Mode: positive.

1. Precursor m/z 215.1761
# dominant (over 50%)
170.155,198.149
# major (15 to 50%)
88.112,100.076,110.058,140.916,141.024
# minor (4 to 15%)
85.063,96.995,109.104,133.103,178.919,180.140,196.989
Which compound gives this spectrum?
Tentative composition C11H23N2O2+. This spectrum alone may not be enough to confirm it. tR 571 s.
Fragment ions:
  88.112 = C5H14N+
  100.076 = C5H10NO+
  170.155 = C10H20NO+ (loss of CH3NO)
  198.149 = C11H20NO2+ (loss of NH3)
Structure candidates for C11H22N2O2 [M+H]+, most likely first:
  0.28 N'-pentylhexanediamide, CCCCCNC(=O)CCCCC(N)=O
  0.05 CCC(C)CNC(=O)CCCCC(N)=O (in silico)
  0.03 N'-(3-methylbutyl)hexanediamide, CC(C)CCNC(=O)CCCCC(N)=O
  0.64 something else

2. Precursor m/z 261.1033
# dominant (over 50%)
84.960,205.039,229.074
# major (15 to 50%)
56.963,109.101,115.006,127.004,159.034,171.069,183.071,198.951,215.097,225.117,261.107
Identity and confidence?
Likely calcium adduct ion: CaC10H21O5+. tR 573 s.

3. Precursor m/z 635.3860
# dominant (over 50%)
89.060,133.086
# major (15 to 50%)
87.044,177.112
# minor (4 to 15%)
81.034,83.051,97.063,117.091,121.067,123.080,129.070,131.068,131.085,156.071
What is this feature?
[M+H]+ of C28H58O15, probably HO-PEG14-OH, OCCOCCOCCOCCOCCOCCOCCOCCOCCOCCOCCOCCOCCOCCO. Class: Organooxygen compounds. This scan alone may not settle the call. tR 576 s.
Fragment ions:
  81.034 = C5H5O+
  87.044 = C4H7O2+
  89.060 = C4H9O2+ (piece *CCOCCO)
  117.091 = C6H13O2+
  123.080 = C8H11O+
  129.070 = C10H9+
  131.085 = C10H11+
  133.086 = C6H13O3+ (piece *CCOCCOCCO)
  177.112 = C8H17O4+ (piece *CCOCCOCCOCCO)
Structure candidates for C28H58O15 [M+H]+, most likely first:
  0.77 HO-PEG14-OH, OCCOCCOCCOCCOCCOCCOCCOCCOCCOCCOCCOCCOCCOCCO
  0.23 something else

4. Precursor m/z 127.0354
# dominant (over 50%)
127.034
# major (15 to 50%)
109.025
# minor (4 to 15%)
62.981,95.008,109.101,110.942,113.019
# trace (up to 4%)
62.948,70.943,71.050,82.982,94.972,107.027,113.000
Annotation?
Neutral losses: H2O to 109.025. tR 581 s.

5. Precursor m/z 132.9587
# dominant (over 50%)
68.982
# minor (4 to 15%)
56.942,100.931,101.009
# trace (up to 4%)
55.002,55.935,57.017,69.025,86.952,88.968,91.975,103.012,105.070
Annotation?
Reads as inorganic or metal-containing ion. tR 581 s.

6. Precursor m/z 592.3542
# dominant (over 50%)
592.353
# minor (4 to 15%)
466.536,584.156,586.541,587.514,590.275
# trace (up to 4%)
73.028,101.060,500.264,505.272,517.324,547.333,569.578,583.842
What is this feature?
Neutral losses: C2H5NO2 to 517.324. tR 582 s.

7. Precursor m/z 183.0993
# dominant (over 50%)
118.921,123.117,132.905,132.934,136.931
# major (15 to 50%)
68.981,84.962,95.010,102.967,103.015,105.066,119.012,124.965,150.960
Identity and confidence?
Not annotated. tR 582 s.

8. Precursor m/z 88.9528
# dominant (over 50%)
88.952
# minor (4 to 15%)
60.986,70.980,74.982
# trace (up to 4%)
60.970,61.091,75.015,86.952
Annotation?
Reads as inorganic or metal-containing ion. tR 583 s.

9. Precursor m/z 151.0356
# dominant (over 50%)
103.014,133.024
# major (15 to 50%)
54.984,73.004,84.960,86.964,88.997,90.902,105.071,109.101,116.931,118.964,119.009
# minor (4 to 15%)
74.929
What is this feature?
Tentative composition C3H7N2O5+. This scan alone may not settle the call. tR 583 s.
Fragment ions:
  103.014 = C2H3N2O3+ (loss of CH4O2)
  119.009 = C2H3N2O4+ (loss of CH4O)
  133.024 = C3H5N2O4+ (loss of H2O)

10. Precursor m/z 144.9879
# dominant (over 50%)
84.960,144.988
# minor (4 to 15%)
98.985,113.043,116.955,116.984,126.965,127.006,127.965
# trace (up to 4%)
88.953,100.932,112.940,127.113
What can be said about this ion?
Reads as inorganic or metal-containing ion. tR 585 s.

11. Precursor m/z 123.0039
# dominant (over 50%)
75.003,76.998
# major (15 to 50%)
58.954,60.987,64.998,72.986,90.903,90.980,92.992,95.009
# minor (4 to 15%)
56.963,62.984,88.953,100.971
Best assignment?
Reads as inorganic or metal-containing ion. This scan alone may not settle the call. tR 585 s.

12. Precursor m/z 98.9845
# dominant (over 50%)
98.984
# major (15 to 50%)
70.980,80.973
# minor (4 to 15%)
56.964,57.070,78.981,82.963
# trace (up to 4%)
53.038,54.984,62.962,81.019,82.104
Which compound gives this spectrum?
Reads as inorganic or metal-containing ion. tR 587 s.

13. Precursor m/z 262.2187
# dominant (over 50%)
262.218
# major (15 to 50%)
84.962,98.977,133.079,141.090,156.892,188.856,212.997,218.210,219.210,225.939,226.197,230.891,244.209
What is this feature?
Neutral losses: H2O to 244.209, 2 H2O to 226.197. tR 589 s.

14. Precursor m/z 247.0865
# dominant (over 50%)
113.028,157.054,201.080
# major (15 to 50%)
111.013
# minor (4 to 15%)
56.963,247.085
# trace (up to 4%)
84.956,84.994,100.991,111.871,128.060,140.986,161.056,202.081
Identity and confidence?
Likely calcium adduct ion: CaC9H19O5+. tR 592 s.

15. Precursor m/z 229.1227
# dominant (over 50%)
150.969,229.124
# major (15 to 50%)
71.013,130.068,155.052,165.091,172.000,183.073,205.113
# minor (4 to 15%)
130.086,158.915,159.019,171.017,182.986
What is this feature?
Tentative composition C15H17O2+. This scan alone may not settle the call. Much of the strong signal is not assigned to this ion. tR 592 s.

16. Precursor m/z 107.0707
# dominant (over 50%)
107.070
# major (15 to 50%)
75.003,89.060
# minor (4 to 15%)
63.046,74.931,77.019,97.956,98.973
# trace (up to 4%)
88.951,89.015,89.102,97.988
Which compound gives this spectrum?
[M+H]+ of C4H10O3, probably Diethylene glycol, OCCOCCO. tR 593 s.

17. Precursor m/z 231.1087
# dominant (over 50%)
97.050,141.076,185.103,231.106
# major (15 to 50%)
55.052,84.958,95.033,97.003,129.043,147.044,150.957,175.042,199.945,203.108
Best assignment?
Neutral losses: CH2O2 to 185.103. tR 598 s.

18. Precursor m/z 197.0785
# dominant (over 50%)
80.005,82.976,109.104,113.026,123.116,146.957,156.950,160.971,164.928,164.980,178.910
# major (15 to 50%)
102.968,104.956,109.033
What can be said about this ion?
Tentative composition C8H14NaO4+. Another ion of the same compound would help confirm this. Much of the strong signal is not assigned to this ion. tR 598 s.

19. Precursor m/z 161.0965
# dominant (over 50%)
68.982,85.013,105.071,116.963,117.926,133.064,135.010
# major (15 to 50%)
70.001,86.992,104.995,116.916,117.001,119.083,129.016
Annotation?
Ion C11H13O+, likely [M+H]+ of C11H12O; structure open. Much of the strong signal is not assigned to this ion. tR 599 s.

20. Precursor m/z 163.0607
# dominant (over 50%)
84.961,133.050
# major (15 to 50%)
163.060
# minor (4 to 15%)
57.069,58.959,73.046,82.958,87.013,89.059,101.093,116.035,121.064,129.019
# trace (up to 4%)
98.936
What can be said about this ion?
Tentative composition C6H11O5+. tR 601 s.

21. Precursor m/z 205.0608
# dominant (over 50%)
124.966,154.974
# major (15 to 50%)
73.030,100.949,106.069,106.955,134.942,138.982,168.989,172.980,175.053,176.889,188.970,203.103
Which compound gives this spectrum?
Tentative composition C6H15NaO4P+. Another ion of the same compound would help confirm this. Much of the strong signal is not assigned to this ion. tR 601 s.

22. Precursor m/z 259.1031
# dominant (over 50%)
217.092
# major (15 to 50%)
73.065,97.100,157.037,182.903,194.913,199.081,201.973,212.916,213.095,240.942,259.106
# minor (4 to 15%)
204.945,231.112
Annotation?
Neutral losses: C2H2O to 217.092, C2H4O2 to 199.081. tR 603 s.

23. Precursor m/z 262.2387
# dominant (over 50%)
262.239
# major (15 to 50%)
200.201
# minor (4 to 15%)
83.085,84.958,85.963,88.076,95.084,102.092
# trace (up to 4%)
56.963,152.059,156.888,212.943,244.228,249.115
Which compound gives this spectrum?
Ion C14H32NO3+, likely [M+H]+ of C14H31NO3; structure open. This scan alone may not settle the call. tR 605 s.
Fragment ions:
  83.085 = C6H11+
  88.076 = C4H10NO+
  102.092 = C5H12NO+
  200.201 = C12H26NO+ (loss of C2H6O2)
  244.228 = C14H30NO2+ (loss of H2O)
  262.239 = C14H32NO3+ (precursor)

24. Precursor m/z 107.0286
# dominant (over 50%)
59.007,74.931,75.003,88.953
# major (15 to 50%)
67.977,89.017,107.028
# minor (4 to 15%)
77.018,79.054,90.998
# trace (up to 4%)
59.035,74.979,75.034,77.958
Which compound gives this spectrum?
Neutral losses: H2O to 89.017, CH4O to 75.003. tR 607 s.

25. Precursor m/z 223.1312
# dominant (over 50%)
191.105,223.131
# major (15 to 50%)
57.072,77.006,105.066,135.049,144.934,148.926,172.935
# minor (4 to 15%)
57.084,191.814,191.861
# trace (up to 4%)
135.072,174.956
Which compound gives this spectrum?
Tentative composition C11H20NaO3+. tR 612 s.

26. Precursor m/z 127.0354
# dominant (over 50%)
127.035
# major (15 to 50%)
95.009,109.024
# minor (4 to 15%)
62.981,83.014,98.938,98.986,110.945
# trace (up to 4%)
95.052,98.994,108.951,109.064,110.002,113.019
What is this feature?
Likely magnesium adduct ion: MgC3H7N2O2+. This scan alone may not settle the call. tR 614 s.

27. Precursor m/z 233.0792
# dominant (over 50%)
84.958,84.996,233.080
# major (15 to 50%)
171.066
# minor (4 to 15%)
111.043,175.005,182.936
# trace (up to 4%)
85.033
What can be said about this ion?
The ion is C11H14NaO4+. Another ion of the same compound would help confirm this. tR 617 s.

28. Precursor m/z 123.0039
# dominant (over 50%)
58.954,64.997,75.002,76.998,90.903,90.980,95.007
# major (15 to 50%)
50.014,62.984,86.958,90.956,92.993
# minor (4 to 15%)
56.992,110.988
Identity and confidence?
Reads as inorganic or metal-containing ion. This scan alone may not settle the call. tR 622 s.

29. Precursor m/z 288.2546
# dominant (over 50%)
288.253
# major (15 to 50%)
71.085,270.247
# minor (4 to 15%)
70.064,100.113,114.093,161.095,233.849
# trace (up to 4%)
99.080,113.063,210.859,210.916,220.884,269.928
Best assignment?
Ion C16H34NO3+, likely [M+H]+ of C16H33NO3; structure open. tR 626 s.

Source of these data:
Sample origin: Mus musculus
Acquired on: 6545 Q-TOF LC/MS
Extract: chloroform-methanol-water (1:3:1)
Latitude and longitude as deposited: 40.00 N, 83.02 W
Health: ARDS
Material: bronchoalveolar lavage fluid
Treatment: ARDS, sham treatment
Data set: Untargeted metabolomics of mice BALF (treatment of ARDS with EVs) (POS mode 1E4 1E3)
